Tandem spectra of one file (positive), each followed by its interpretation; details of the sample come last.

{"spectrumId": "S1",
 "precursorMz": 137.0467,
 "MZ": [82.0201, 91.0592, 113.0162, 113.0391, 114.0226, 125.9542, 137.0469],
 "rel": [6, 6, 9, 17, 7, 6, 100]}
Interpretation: Ion formula probably C5H5N4O+. A better scan would help confirm this. Elutes at 0.6 min.

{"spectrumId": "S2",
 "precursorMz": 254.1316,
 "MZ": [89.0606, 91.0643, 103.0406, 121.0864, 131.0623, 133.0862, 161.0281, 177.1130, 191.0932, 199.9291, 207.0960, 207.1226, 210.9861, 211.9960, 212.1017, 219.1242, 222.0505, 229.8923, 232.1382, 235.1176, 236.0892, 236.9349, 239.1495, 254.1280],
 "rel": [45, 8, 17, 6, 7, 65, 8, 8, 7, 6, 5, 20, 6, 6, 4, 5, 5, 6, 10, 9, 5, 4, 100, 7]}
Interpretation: No confident formula. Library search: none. Elutes at 1.8 min.

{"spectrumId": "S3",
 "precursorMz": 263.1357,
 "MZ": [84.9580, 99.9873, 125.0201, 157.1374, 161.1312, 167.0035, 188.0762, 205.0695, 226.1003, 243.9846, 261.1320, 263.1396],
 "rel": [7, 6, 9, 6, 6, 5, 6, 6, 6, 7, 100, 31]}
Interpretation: Ion formula probably C12H20N2NaO3+. This ion alone may not settle the call. Elutes at 1.8 min.

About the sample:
Source: Homo sapiens
Mass spectrometer: maXis impact HD
Study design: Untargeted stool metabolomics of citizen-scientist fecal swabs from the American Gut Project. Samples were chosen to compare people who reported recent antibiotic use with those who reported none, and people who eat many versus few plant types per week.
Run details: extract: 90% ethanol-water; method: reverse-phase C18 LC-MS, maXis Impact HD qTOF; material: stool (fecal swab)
Dataset: American Gut Phase 1 - Metabolomics
